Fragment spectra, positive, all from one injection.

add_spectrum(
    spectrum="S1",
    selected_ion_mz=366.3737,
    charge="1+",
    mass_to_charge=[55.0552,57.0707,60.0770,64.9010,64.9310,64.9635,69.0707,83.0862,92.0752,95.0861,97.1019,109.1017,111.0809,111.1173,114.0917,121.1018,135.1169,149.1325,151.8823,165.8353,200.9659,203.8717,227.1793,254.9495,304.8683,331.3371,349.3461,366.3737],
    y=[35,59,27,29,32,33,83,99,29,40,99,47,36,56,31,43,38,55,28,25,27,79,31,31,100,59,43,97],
    ion=["C4H7+","C4H9+","","","","","C5H9+","C6H11+","","C7H11+","C7H13+","C8H13+","C7H11O+","C8H15+","C6H12NO+","C9H13+","C10H15+","C11H17+","","","","","","","","C24H43+ loss of H2O + NH3","","precursor"]
)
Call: Best ion formula, uncertain: C24H48NO+. Estimated probability 0.83. RT = 13.6 min CE 35.

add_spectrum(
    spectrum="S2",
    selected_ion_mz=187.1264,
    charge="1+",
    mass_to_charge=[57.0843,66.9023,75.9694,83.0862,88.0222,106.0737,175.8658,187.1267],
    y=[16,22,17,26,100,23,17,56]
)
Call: Fragments with one fitting formula: 83.0862 C6H11+. Formula candidates: C9H19N2S+, score 0.40. RT = 13.2 min CE 35.

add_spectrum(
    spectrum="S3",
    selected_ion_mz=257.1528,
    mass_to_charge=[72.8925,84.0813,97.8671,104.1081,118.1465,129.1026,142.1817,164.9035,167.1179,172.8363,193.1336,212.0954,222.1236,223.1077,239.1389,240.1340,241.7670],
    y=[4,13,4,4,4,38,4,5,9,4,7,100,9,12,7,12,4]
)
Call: Neutral losses: C2H7N to 212.0954. Fragments with one fitting formula: 84.0813 C5H10N+. RT = 14.1 min CE 35.

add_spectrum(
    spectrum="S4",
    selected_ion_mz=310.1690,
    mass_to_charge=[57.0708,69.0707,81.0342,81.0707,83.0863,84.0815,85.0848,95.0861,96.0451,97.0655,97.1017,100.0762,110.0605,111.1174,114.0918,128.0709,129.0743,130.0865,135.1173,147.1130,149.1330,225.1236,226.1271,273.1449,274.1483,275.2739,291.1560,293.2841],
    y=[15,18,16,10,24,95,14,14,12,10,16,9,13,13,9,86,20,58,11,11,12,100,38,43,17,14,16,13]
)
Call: [M+H]+ of C12H24N2O7, probably fructosyl-lysine, NC(CCCCNCC(=O)C(O)C(O)C(O)CO)C(=O)O. Class: Carboxylic acids and derivatives. What was isolated is the M+1 isotope of that ion. Estimated probability 0.76. The spectrum may be mixed. RT = 13.3 min CE 35.

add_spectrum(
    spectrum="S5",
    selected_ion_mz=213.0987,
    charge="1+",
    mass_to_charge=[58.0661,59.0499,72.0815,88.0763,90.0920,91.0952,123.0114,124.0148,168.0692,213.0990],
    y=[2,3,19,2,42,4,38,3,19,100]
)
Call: Composition C7H18NO4S+; not identified further. Class: Organic sulfonic acids and derivatives. What was isolated is the M+1 isotope of that ion. Estimated probability 0.98. RT = 13.7 min CE 35.

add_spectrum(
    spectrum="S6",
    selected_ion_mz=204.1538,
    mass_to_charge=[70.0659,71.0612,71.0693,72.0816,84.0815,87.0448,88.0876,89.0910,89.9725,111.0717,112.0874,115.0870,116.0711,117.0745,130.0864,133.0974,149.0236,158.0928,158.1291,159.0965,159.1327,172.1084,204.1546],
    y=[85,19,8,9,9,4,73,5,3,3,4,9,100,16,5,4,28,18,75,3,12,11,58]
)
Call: Tentatively Symmetric dimethylarginine, CN=C(NC)NCCCC(N)C(=O)O or a related isomer (C8H18N4O2, [M+H]+). Class: Carboxylic acids and derivatives. What was isolated is the M+1 isotope of that ion. Estimated probability 0.65. RT = 13.8 min CE 35.

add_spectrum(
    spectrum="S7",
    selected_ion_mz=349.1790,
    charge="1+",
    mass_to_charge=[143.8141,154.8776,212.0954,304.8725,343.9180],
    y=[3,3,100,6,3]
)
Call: Formula candidates: C15H29N2O5S+, score 0.27. RT = 13.6 min CE 35.

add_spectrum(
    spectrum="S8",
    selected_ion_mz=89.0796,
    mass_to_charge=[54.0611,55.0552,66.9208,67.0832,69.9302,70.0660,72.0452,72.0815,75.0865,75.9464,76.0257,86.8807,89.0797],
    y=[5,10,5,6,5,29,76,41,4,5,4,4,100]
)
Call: Not annotated. RT = 13.8 min CE 35.

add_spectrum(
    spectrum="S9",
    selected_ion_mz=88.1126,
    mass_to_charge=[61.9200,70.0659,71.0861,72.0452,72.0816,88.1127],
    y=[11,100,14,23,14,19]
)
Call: Best ion formula, uncertain: C5H14N+. The spectrum may be mixed. RT = 13.5 min CE 35.

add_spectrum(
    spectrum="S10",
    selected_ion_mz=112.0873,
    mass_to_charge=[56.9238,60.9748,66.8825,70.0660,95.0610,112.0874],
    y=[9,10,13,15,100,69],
    ion=["","","","C4H8N+ loss of CH2N2","C5H7N2+ loss of NH3","precursor"]
)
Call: C5H10N3+; most likely C5H9N3 as [M+H]+. No structure assigned. Estimated probability 0.83. RT = 13.8 min CE 35.
Ranked candidates for C5H9N3 [M+H]+: 34% Betazole, NCCc1ccn[nH]1 | 66% none of these

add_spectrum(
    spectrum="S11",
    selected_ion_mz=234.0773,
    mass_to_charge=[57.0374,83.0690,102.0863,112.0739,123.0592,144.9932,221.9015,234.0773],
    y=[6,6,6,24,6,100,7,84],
    ion=["","","","C4H11NNaO+ loss of C3H6O3S","","C3H6NaO3S+ loss of C4H11NO","","precursor"]
)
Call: Best ion formula, uncertain: C7H17NNaO4S+. Class: Organic sulfonic acids and derivatives. Estimated probability 0.52. RT = 13.4 min CE 35.
Ranked candidates for C7H17NO4S [M+Na]+: 20% C[N+](C)(CCO)CCCS(=O)(=O)[O-] | 80% none of these

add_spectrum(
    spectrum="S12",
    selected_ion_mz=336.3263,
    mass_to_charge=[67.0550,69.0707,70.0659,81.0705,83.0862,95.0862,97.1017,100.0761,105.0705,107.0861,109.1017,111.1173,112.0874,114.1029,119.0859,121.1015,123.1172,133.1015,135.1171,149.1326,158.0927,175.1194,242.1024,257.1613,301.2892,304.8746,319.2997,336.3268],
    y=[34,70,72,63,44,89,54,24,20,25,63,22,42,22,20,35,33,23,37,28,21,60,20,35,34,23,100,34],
    ion=["C5H7+","C5H9+","C4H8N+","C6H9+","C6H11+","C7H11+","C7H13+","C5H10NO+","C8H9+","C8H11+","C8H13+","C8H15+","","","C9H11+","C9H13+","C9H15+","C10H13+","C10H15+","C11H17+ loss of C11H25NO","","","","","C22H37+ loss of H2O + NH3","","","precursor"]
)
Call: Composition C22H42NO+; not identified further. Estimated probability 0.94. RT = 13.4 min CE 35.

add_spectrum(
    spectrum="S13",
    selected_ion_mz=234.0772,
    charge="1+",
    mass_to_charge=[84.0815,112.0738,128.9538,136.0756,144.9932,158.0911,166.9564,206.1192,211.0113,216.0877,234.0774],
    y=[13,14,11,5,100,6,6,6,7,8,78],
    ion=["C5H10N+ loss of C2H7NaO4S","C4H11NNaO+ loss of C3H6O3S","","","C3H6NaO3S+ loss of C4H11NO","","","","","","precursor"]
)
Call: C7H17NNaO4S+; most likely C7H17NO4S as [M+Na]+. No structure assigned. Class: Organic sulfonic acids and derivatives. Estimated probability 0.83. RT = 14.1 min CE 35.
Ranked candidates for C7H17NO4S [M+Na]+: 31% C[N+](C)(CCO)CCCS(=O)(=O)[O-] | 69% none of these

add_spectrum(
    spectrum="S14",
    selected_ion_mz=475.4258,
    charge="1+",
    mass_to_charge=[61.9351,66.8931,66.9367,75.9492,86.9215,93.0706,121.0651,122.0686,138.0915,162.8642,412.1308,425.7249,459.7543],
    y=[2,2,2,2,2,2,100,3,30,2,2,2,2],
    ion=["","","","","","","C8H9O+","","C8H12NO+","","","",""]
)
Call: C30H55N2O2+; most likely C30H51NO2 as [M+NH4]+. No structure assigned. Estimated probability 0.83. RT = 13.5 min CE 35.

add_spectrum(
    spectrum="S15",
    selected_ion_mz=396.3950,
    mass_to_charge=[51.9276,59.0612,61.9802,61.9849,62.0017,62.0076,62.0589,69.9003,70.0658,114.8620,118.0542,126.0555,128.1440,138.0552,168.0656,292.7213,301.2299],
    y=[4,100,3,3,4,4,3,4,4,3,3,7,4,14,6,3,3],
    ion=["","C2H7N2+","","","","","","","C4H8N+","","","","","","","",""]
)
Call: Best ion formula, uncertain: C24H50N3O+. Another ion of the same compound would help confirm this. Estimated probability 0.87. RT = 13.3 min CE 35.

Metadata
Organism or sample type: Bacteroides thetaiotaomicron
Acquired on: Thermo Q-Exactive HF
Time: 24 h
Method: HILIC-HRMS
Strain: ATCC 29148
Treatment: 13C-labelled inulin tracer
Material: microbial cells
Study: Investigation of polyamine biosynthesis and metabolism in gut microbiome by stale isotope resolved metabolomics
